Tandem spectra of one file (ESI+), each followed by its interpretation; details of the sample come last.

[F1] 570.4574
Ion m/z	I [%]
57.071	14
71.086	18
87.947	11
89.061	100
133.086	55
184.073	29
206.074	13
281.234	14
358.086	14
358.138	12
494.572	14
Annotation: Best ion formula, uncertain: C29H64NO9+. Retention time: 94 s. Collision energy 30.
Peaks: 57.071 = C4H9+; 71.086 = C5H11+; 89.061 = C4H9O2+; 133.086 = C6H13O3+

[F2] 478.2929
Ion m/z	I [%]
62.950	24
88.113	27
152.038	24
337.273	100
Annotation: Best ion formula, uncertain: C23H45NO7P+. This scan alone may not settle the call. Retention time: 82 s. Collision energy 30.

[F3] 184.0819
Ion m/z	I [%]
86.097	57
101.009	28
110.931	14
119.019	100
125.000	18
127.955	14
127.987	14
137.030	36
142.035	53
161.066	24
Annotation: Mass differences fit C3H6 to 142.035. Retention time: 91 s. Collision energy 30.

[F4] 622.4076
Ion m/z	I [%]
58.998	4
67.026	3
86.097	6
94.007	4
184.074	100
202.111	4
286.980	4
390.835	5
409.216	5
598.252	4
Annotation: Likely the lipid PC 23:1;O (C31H60NO9P, [M+H]+). Retention time: 92 s. Collision energy 30.
Peaks: 86.097 = C5H12N+; 184.074 = C5H15NO4P+

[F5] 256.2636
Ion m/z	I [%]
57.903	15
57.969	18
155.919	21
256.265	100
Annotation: Best ion formula, uncertain: C16H34NO+. Retention time: 99 s. Collision energy 30.

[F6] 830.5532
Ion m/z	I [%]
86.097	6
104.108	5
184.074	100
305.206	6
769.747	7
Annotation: Best ion formula, uncertain: C44H81NO11P+. This scan alone may not settle the call. The spectrum may be mixed. Retention time: 103 s. Collision energy 30.
Peaks: 86.097 = C5H12N+; 104.108 = C5H14NO+; 184.074 = C5H15NO4P+

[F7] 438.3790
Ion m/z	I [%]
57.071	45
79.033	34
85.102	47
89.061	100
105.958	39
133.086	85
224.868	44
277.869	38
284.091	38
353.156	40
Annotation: C23H52NO6+; most likely C23H48O6 as [M+NH4]+. No structure assigned. This scan alone may not settle the call. Retention time: 82 s. Collision energy 30.
Possible structures for C23H48O6 [M+NH4]+ (probability): 2-[2-[2-[2-(2-tridecoxyethoxy)ethoxy]ethoxy]ethoxy]ethanol, CCCCCCCCCCCCCOCCOCCOCCOCCOCCO: 30%; something else: 70%
Peaks: 57.071 = C4H9+; 85.102 = C6H13+

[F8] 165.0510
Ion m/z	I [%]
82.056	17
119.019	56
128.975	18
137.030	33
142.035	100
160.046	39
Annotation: Likely magnesium adduct ion: MgC6H9N2O2+. Retention time: 77 s. Collision energy 30.

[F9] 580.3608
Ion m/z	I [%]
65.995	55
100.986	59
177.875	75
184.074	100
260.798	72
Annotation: Tentatively the lipid PC 20:1;O (C28H54NO9P, [M+H]+). Retention time: 83 s. Collision energy 30.

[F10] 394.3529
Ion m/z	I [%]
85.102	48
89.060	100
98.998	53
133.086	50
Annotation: Best ion formula, uncertain: C21H48NO5+. Retention time: 84 s. Collision energy 30.
Possible structures for C21H44O5 [M+NH4]+ (probability): 2-[2-[2-(2-tridecoxyethoxy)ethoxy]ethoxy]ethanol, CCCCCCCCCCCCCOCCOCCOCCOCCO: 24%; something else: 76%
Peaks: 85.102 = C6H13+

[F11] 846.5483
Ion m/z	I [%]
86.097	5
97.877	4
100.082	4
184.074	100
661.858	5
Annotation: C44H81NO12P+; most likely C44H80NO12P as [M+H]+. No structure assigned. Retention time: 103 s. Collision energy 30.
Possible structures for C44H80NO12P [M+H]+ (probability): CCCCCCC=CCCCCCCCC(=O)OC(COC(=O)CCCCC(=O)CC1C(O)CC(O)C1C=CC(O)CCCCC)COP(=O)([O-])OCC[N+](C)(C)C: 12%; CCCCCCC=CCCCCCCCC(=O)OCC(COP(=O)([O-])OCC[N+](C)(C)C)OC(=O)CCCCC(=O)CC1C(O)CC(O)C1C=CC(O)CCCCC: 5%; CCCCCCCCCCCCCCCC(=O)OCC(COP(=O)([O-])OCC[N+](C)(C)C)OC(=O)CCCC=CCC1C2CC(OO2)C1C=CC(CCCCC)OO: 5%; CCCCCCC=CCCCCCCCC(=O)OCC(COP(=O)([O-])OCC[N+](C)(C)C)OC(=O)CCCC=CCC1C(O)CC(O)OC1C=CC(O)CCCCC: 4%; CCC=CCC(O)C=CC1OC(O)CC(O)C1CC=CCCCC(=O)OC(COC(=O)CCCCCCCCCCCCCCC)COP(=O)([O-])OCC[N+](C)(C)C: 4%; something else: 70%
Peaks: 86.097 = C5H12N+; 184.074 = C5H15NO4P+

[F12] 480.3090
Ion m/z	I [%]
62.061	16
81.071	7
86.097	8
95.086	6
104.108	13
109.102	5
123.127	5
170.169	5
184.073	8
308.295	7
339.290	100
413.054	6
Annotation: Composition C23H47NO7P+; not identified further. This scan alone may not settle the call. Retention time: 97 s. Collision energy 30.

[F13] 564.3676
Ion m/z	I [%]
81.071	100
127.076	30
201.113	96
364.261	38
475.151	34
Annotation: Composition C28H55NO8P+; not identified further. This scan alone may not settle the call. Retention time: 102 s. Collision energy 30.
Peaks: 81.071 = C6H9+; 127.076 = C7H11O2+; 201.113 = C10H17O4+

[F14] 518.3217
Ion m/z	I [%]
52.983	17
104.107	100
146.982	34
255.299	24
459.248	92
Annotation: Composition C24H50NNaO7P+; not identified further. This scan alone may not settle the call. Retention time: 89 s. Collision energy 30.

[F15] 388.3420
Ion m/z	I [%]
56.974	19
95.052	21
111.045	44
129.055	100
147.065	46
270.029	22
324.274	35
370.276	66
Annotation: [M+NH4]+ of C22H42O4, probably Di(2-ethylhexyl) adipate, CCCCC(CC)COC(=O)CCCCC(=O)OCC(CC)CCCC. Likely class: Fatty Acyls. This scan alone may not settle the call. Retention time: 103 s. Collision energy 30.
Possible structures for C22H42O4 [M+NH4]+ (probability): Di(2-ethylhexyl) adipate, CCCCC(CC)COC(=O)CCCCC(=O)OCC(CC)CCCC: 87%; something else: 13%
Peaks: 111.045 = C6H7O2+; 129.055 = C6H9O3+; 147.065 = C6H11O4+

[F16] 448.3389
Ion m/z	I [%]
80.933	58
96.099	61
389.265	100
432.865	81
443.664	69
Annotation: Composition C25H47NNaO4+; not identified further. This ion alone may not settle the call. Much of the strong signal is not assigned to this ion. Retention time: 86 s. Collision energy 30.

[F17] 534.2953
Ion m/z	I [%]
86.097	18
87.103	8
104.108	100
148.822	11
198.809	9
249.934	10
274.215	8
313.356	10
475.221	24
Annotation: Likely the lipid LPC 16:0 (C24H50NO7P, [M+K]+). This ion alone may not settle the call. Retention time: 88 s. Collision energy 30.
Peaks: 86.097 = C5H12N+; 104.108 = C5H14NO+

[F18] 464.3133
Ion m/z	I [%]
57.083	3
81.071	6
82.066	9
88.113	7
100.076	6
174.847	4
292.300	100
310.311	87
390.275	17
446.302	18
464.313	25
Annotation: Composition C23H47NO6P+; not identified further. This scan alone may not settle the call. Retention time: 89 s. Collision energy 30.

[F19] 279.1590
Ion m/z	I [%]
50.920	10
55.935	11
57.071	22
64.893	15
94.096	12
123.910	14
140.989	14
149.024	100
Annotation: Tentatively Dibutyl phthalate, CCCCOC(=O)c1ccccc1C(=O)OCCCC or a related isomer (C16H22O4, [M+H]+). Retention time: 76 s. Collision energy 30.
Possible structures for C16H22O4 [M+H]+ (probability): Dibutyl phthalate, CCCCOC(=O)c1ccccc1C(=O)OCCCC: 49%; Diisobutyl phthalate, CC(C)COC(=O)c1ccccc1C(=O)OCC(C)C: 8%; Octyl hydrogen phthalate, CCCCCCCCOC(=O)c1ccccc1C(=O)O: 6%; 2-Methyl butyl propyl phthalate, CCCOC(=O)c1ccccc1C(=O)OCC(C)CC: 5%; MEHP, CCCCC(CC)COC(=O)c1ccccc1C(=O)O: 4%; something else: 28%
Peaks: 57.071 = C4H9+; 149.024 = C8H5O3+

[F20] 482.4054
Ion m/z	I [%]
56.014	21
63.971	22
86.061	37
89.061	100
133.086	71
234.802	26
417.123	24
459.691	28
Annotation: Composition C25H56NO7+; not identified further. Likely class: Organooxygen compounds. This scan alone may not settle the call. Retention time: 81 s. Collision energy 30.

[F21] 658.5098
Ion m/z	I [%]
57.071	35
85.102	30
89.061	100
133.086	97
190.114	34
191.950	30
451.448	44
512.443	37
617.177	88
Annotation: C33H72NO11+; most likely C33H68O11 as [M+NH4]+. No structure assigned. Retention time: 93 s. Collision energy 30.
Possible structures for C33H68O11 [M+NH4]+ (probability): C13-Alcohol-10-ethoxylate, CCCCCCCCCCCCCOCCOCCOCCOCCOCCOCCOCCOCCOCCOCCO: 17%; something else: 83%
Peaks: 57.071 = C4H9+; 85.102 = C6H13+; 89.061 = C4H9O2+; 133.086 = C6H13O3+

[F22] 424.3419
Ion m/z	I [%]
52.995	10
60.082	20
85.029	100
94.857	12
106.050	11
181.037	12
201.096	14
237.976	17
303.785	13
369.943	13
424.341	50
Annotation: Best ion formula, uncertain: C25H46NO4+. Retention time: 77 s. Collision energy 30.
Peaks: 60.082 = C3H10N+; 85.029 = C4H5O2+; 106.050 = C3H8NO3+; 424.341 = C25H46NO4+ (precursor)

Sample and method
Species: Homo sapiens
Mass spectrometer: Thermo Q Exactive Orbitrap
Run details: method: reversed-phase C18, positive mode; extract: methanol; clinical group: healthy control; material: whole blood; disease state: Healthy control; chromatography: Reversed phase; Phenomenex Kinetex C18 (30 x 2.1mm,1.7um)
Data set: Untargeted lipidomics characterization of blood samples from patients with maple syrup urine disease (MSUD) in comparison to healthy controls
